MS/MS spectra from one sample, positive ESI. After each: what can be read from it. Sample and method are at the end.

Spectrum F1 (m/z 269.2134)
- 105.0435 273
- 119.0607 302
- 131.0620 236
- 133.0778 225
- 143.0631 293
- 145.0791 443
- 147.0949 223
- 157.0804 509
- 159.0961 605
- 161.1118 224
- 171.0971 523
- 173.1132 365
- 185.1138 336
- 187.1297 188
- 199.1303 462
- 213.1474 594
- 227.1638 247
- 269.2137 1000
Formula: undetermined. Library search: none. Observed at 453 s.

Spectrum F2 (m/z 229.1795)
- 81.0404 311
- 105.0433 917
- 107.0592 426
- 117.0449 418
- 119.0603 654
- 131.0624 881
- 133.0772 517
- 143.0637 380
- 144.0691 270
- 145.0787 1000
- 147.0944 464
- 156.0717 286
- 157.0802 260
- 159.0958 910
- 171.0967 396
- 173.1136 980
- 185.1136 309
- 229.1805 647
Formula: undetermined. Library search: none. Observed at 453 s.

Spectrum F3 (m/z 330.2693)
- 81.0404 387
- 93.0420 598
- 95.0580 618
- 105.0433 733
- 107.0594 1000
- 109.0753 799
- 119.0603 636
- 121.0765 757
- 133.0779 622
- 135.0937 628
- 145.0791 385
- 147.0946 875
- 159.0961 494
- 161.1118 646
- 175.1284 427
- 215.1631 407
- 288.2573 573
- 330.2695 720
Precursor loses C2H2O to 288.2573. Small ions: 119.0603 C7H7N2+. Formula: undetermined. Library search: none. Observed at 455 s.

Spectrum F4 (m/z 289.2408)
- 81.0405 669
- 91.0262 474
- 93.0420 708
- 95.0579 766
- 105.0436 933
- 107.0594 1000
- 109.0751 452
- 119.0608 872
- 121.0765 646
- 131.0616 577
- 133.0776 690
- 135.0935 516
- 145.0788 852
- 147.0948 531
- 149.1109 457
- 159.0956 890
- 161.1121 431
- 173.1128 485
Small ions: 119.0608 C7H7N2+. Formula: undetermined. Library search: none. Observed at 456 s.

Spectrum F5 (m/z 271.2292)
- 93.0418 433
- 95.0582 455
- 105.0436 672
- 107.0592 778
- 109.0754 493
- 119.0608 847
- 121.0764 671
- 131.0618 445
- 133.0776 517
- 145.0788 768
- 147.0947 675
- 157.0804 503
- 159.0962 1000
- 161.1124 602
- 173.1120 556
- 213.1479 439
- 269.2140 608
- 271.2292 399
Formula: undetermined. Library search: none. Observed at 456 s.

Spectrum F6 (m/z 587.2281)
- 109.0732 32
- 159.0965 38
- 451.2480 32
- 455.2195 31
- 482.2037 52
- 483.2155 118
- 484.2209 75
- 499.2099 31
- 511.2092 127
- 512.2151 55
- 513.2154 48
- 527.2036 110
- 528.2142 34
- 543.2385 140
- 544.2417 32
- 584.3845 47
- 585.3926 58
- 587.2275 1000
Precursor loses CO2 to 543.2385. Formula: undetermined. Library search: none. Observed at 463 s.

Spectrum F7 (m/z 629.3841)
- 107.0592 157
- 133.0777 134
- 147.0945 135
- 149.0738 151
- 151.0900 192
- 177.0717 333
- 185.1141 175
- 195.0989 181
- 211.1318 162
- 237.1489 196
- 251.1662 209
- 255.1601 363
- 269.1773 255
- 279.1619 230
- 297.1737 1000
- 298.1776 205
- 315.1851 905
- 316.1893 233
Formula: undetermined. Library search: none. Observed at 466 s.

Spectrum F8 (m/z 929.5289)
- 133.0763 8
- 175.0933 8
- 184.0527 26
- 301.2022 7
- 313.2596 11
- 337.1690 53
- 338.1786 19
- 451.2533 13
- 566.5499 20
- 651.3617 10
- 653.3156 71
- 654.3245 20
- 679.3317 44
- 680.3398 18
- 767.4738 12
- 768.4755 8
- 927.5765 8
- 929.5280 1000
Precursor loses C6H10O5 to 767.4738. Formula: undetermined. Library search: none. Observed at 466 s.

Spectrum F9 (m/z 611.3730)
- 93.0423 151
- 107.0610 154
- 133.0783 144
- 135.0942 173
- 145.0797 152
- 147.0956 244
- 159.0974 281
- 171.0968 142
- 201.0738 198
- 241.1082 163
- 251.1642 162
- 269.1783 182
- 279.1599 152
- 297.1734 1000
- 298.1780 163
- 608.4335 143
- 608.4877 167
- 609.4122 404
Formula: undetermined. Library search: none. Observed at 468 s.

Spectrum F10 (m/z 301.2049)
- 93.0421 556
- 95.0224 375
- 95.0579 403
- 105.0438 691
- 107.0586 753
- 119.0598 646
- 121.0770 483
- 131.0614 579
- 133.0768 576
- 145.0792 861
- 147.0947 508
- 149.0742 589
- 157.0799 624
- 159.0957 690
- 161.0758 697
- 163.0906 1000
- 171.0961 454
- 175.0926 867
Formula: undetermined. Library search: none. Observed at 472 s.

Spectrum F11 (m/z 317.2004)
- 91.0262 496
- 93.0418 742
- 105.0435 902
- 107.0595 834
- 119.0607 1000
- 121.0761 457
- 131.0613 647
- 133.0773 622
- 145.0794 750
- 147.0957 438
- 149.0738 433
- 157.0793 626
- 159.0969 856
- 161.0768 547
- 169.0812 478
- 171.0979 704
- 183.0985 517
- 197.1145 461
Small ions: 119.0607 C7H7N2+. Formula: undetermined. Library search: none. Observed at 474 s.

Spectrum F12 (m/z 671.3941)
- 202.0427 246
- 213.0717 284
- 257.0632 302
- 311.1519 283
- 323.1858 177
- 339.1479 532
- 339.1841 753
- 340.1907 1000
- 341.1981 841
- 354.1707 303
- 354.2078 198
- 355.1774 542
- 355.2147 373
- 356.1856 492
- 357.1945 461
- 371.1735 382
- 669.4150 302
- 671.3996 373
Candidate ion formulas, none certain: C34H59N2O9S+, score 0.19. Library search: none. Observed at 476 s.

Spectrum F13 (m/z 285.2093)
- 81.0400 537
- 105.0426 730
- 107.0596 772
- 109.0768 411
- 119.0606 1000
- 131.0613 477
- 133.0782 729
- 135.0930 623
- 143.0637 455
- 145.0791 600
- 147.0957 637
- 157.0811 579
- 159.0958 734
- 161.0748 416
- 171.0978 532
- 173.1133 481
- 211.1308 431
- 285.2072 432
Small ions: 119.0606 C7H7N2+. Formula: undetermined. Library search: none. Observed at 476 s.

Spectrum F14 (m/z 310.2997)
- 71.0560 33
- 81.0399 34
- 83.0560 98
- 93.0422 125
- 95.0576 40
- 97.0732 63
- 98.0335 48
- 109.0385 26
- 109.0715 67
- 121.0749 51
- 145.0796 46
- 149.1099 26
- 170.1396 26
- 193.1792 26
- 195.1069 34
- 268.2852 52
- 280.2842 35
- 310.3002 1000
Formula: undetermined. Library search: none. Observed at 479 s.

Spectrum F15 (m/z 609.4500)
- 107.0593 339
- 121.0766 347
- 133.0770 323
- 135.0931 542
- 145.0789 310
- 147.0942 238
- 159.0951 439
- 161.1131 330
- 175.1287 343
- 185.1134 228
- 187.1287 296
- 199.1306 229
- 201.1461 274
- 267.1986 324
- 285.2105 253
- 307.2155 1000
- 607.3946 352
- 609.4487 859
Formula: undetermined. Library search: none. Observed at 481 s.

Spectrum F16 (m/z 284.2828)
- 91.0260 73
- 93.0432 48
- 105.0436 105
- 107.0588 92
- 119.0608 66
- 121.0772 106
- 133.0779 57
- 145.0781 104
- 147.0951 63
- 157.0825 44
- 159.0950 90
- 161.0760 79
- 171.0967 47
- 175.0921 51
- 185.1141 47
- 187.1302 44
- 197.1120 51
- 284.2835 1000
Formula: undetermined. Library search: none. Observed at 483 s.

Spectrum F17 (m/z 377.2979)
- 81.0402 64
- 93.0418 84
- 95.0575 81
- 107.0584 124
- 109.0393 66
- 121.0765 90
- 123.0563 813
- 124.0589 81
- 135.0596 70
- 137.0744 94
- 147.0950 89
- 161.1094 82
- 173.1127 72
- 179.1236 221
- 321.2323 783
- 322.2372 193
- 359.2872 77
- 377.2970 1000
Small ions: 109.0393 C5H5N2O+. Formula: undetermined. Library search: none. Observed at 486 s.

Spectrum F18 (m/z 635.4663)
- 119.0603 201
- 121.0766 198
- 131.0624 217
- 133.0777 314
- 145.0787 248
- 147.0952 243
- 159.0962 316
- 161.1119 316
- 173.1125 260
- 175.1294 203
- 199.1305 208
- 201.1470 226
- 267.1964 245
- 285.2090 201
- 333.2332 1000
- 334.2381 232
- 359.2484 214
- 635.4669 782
Small ions: 119.0603 C7H7N2+. Formula: undetermined. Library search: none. Observed at 492 s.

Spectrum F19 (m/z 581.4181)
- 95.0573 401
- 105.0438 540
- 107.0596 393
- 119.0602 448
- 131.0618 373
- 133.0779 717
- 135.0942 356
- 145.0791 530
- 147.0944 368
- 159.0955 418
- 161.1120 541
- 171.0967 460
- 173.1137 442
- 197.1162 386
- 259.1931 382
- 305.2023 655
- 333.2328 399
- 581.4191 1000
Small ions: 119.0602 C7H7N2+. Formula: undetermined. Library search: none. Observed at 492 s.

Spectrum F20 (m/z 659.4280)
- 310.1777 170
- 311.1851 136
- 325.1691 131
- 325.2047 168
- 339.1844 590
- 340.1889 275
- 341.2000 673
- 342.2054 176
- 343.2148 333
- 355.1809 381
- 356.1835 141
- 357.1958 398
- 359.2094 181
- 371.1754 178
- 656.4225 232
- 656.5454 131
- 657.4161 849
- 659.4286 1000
Ion formula probably C40H60NaO6+. This scan alone may not settle the call. Much of the strong signal is not assigned to this ion. Observed at 492 s.

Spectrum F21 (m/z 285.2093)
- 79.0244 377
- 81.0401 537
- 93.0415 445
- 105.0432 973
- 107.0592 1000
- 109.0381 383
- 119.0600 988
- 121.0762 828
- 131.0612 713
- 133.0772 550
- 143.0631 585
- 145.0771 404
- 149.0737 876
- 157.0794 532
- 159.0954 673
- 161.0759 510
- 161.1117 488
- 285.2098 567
Formula: undetermined. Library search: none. Observed at 496 s.

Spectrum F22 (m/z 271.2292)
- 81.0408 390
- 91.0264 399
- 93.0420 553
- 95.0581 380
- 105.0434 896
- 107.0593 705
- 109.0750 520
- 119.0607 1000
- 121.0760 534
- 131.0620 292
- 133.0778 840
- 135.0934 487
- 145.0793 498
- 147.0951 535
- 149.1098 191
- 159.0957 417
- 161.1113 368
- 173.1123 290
Formula: undetermined. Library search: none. Observed at 498 s.

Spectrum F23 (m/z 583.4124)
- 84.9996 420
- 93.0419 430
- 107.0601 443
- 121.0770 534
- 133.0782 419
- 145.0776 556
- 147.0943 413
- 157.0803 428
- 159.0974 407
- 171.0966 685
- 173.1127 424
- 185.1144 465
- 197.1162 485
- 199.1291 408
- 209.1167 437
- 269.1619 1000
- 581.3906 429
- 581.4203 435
Small ions: 107.0601 C6H7N2+. Formula: undetermined. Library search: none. Observed at 499 s.

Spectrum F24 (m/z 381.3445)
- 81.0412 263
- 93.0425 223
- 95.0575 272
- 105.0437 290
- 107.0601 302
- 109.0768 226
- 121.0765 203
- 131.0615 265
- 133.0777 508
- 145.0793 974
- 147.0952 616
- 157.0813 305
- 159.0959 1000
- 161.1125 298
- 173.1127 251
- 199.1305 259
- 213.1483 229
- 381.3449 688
Small ions: 107.0601 C6H7N2+. Formula: undetermined. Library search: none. Observed at 503 s.

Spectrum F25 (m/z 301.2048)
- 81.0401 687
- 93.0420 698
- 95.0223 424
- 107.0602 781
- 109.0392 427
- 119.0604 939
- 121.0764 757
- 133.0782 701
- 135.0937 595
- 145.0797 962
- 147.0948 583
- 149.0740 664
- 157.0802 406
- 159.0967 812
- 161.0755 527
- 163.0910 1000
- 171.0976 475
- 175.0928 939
Formula: undetermined. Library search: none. Observed at 508 s.

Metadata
Source: Sarcophyton glaucum
Acquired on: maXis
Study design: Crude extracts of Sarcophyton soft corals collected around Palau were profiled by LC-MS/MS to explore cembranoid diterpene chemistry. Samples cover two species and genetic clades from several reef sites, alongside reference cembranoid standards and blanks.
Material: soft coral crude extract
Strain: S. glaucum clade D
Setting: Short Drop-Off, outer slope
Method: C18 reverse phase, ESI positive, maXis
Extract: dichloromethane-methanol (1:1)
Latitude and longitude as deposited: 7.26 N, 134.52 E
Study: Sarcophyton coral samples from Palau
